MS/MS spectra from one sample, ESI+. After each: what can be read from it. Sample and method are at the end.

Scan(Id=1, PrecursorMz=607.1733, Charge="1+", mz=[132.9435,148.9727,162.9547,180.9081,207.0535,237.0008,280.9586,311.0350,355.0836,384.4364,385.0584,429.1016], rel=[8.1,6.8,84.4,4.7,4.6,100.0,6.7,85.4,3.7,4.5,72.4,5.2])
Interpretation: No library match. Tentative formulas, best first: C21H36ClN2O16+ (79% of fragment height). tR 16.5 min.

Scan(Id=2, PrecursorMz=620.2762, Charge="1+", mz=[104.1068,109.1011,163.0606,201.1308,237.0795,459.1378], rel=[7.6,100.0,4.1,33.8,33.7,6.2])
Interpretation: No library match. No formula scored well. Fragments with one fitting formula: 109.1011 C8H13+, 104.1068 C5H14NO+. tR 15.1 min.

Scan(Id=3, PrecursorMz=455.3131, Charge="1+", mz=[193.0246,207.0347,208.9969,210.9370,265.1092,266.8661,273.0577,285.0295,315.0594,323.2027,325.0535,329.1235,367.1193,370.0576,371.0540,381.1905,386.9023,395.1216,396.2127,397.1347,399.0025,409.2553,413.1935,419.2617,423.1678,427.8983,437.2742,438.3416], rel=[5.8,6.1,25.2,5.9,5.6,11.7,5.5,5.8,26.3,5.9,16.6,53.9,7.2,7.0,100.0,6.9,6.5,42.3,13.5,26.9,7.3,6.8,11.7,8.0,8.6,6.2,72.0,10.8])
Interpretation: Ion formula probably C27H44NaO4+. Another ion of the same compound would help confirm this. tR 14.6 min.

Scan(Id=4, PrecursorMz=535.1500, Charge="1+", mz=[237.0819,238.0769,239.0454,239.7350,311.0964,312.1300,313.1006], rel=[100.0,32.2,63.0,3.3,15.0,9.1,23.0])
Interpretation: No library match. Tentative formulas, best first: C28H24FN2O8+ (87% of fragment height). tR 14.3 min.

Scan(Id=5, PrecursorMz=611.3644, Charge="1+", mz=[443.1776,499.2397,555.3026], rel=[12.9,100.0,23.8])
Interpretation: Ion formula probably C40H52O3P+. Estimated probability 0.66. tR 15.7 min.
Structure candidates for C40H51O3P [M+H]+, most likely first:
CC(C)(C)c1ccc(OP(Oc2ccc(-c3ccccc3)cc2)Oc2ccc(C(C)(C)C)cc2C(C)(C)C)c(C(C)(C)C)c1 (in silico) 0.10
not listed 0.90
Annotated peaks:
555.3026 C36H44O3P+
499.2397 C32H36O3P+
443.1776 C28H28O3P+

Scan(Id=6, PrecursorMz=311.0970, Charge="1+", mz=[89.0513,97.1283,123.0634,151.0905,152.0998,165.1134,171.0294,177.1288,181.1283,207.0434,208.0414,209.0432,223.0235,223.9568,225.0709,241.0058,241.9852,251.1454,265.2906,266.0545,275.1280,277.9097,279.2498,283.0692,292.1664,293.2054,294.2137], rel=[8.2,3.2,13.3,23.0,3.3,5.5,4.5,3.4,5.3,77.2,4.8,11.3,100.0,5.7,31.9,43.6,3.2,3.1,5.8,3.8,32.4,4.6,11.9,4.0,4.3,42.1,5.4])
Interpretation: Likely siloxane background ion. This scan alone may not settle the call. Estimated probability 0.93. tR 16.5 min.

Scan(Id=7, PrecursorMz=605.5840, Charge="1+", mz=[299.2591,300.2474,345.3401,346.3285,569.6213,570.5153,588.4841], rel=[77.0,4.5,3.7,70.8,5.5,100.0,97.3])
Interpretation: Likely inorganic or metal-containing ion. This scan alone may not settle the call. Estimated probability 0.78. tR 22.6 min.

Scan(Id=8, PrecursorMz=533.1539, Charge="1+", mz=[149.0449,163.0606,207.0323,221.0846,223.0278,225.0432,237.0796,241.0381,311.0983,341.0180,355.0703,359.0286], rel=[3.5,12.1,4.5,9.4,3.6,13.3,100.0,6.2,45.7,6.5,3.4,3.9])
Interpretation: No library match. Tentative formulas, best first: C20H29N4O11S+ (100% of fragment height). tR 14.2 min.

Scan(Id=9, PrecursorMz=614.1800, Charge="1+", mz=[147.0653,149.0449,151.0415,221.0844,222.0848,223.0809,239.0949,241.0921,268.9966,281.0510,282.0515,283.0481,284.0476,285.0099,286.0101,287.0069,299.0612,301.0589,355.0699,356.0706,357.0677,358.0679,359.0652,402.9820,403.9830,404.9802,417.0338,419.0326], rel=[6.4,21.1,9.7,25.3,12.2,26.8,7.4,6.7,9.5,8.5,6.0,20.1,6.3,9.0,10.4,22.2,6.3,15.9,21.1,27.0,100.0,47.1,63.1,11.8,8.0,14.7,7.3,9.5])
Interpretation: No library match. No formula scored well. Fragments with one fitting formula: 149.0449 C5H9O5+, 147.0653 C6H11O4+. tR 20.2 min.

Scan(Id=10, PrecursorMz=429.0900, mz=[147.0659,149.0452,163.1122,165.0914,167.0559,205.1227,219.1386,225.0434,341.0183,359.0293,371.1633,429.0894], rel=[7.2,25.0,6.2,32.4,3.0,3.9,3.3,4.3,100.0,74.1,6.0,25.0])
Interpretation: Likely siloxane background ion. Estimated probability 0.95. tR 12.8 min.

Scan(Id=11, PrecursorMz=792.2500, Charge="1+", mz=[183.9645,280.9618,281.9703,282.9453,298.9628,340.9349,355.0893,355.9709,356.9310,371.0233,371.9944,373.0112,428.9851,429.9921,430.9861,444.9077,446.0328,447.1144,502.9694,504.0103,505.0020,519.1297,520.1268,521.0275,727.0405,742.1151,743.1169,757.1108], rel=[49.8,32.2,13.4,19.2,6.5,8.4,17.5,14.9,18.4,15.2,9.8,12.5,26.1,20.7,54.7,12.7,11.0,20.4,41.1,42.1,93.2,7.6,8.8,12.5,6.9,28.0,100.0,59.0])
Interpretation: Likely siloxane background ion. This scan alone may not settle the call. Estimated probability 0.93. tR 17.0 min.

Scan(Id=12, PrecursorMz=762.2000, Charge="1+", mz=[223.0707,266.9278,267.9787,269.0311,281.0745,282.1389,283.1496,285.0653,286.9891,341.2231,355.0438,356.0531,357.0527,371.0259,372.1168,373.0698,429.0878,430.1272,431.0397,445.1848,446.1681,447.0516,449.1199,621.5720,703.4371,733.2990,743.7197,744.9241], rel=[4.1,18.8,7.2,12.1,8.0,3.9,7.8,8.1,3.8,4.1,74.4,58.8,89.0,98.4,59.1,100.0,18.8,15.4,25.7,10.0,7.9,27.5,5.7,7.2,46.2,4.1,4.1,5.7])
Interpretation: Likely siloxane background ion. This scan alone may not settle the call. Estimated probability 0.93. tR 17.8 min.

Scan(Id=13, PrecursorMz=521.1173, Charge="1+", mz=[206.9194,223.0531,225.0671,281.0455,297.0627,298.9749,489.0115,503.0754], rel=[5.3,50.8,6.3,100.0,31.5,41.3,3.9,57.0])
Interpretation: Likely siloxane background ion. This scan alone may not settle the call. Estimated probability 0.93. tR 12.2 min.

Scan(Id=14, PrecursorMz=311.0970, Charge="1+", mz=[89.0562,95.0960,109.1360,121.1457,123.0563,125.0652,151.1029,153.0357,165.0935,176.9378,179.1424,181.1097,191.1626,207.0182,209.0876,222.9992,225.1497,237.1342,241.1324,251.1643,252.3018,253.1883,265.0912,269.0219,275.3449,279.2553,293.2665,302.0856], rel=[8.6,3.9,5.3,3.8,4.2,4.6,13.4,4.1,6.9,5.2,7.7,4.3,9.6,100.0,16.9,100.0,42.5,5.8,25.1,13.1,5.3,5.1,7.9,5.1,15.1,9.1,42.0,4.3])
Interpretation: Likely siloxane background ion. This scan alone may not settle the call. Estimated probability 0.93. tR 14.3 min.

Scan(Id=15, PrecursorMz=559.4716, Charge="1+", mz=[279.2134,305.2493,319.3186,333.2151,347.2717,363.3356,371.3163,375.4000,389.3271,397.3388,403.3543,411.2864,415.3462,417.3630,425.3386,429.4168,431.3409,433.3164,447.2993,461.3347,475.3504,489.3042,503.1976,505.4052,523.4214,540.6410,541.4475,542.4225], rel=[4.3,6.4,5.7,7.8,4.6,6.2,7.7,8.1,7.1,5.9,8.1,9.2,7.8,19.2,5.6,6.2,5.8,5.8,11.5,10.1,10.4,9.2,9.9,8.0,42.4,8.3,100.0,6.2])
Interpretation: Ion formula probably C36H63O4+. This scan alone may not settle the call. Much of the strong signal is not assigned to this ion. tR 11.5 min.

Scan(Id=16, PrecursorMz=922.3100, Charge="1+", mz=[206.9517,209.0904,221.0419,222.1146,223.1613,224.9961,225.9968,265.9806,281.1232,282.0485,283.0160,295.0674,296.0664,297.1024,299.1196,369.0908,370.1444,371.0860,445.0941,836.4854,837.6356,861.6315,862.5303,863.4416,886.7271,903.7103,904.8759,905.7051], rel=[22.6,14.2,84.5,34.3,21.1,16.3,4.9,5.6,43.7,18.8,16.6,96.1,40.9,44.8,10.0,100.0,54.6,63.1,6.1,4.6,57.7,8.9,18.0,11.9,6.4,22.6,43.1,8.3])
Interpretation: Likely siloxane background ion. This scan alone may not settle the call. Estimated probability 0.93. tR 24.9 min.

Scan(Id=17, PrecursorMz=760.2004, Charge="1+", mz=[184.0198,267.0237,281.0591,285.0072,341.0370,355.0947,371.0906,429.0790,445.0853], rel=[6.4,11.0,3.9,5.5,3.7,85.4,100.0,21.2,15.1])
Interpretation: Likely siloxane background ion. This scan alone may not settle the call. Estimated probability 0.93. tR 17.8 min.

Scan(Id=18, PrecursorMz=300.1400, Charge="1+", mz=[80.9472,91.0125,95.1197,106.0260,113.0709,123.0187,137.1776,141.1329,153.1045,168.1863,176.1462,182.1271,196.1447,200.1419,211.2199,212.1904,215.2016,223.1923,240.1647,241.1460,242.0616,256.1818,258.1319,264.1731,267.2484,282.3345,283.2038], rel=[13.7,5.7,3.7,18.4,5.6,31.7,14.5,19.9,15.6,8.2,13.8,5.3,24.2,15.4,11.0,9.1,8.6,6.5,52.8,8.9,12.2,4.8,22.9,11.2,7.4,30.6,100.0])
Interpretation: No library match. No formula scored well. tR 12.7 min.

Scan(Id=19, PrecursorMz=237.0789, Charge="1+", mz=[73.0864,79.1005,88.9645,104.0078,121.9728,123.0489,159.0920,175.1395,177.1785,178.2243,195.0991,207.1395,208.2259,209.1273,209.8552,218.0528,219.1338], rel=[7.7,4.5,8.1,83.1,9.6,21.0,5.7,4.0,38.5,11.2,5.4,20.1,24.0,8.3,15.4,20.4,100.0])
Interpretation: Ion formula probably C12H14ClN2O+. This scan alone may not settle the call. Much of the strong signal is not assigned to this ion. tR 16.6 min.

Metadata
Species: Homo sapiens
Acquired on: LTQ Velos ETD
Study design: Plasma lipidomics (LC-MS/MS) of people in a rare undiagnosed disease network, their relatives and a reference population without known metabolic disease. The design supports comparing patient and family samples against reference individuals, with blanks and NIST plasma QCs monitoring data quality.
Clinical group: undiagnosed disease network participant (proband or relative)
Material: blood plasma
Method: LC-MS/MS lipidomics positive mode
Title: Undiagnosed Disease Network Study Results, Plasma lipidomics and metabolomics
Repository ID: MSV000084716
